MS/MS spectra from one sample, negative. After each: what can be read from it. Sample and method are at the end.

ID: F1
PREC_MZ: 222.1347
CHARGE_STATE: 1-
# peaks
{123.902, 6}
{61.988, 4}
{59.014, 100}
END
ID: Best ion formula, uncertain: C9H20NO5-. It comes off at 5.3 min. Collision energy 77.
Peak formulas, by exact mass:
59.014 = C2H3O2-

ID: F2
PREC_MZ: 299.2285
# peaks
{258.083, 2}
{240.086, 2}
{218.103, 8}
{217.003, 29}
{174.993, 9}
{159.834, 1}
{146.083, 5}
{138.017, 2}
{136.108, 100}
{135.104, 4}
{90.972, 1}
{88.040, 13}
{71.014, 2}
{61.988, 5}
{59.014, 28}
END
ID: Fragments with one fitting formula: 88.040 C3H6NO2-, 59.014 C2H3O2-. Formula: undetermined. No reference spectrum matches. It comes off at 5.3 min. Collision energy 77.

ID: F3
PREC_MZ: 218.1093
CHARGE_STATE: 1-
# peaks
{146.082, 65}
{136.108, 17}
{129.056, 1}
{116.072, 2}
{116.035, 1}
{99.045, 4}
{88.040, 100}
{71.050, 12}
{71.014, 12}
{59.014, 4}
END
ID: Formula: undetermined. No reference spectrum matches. The spectrum may be mixed. It comes off at 5.3 min. Collision energy 77.

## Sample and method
Organism or sample type: Mus musculus
MS platform: Thermo orbitrap exploris 240
Genotype: MBC knockout
Time: 2 h
Material: differentiated brown adipocytes
Treatment: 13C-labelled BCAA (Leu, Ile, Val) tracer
This injection: chromatography: HILIC; ACQUITY UPLC BEH Amide (100 × 2.1mm, 1.7um); Cell
Data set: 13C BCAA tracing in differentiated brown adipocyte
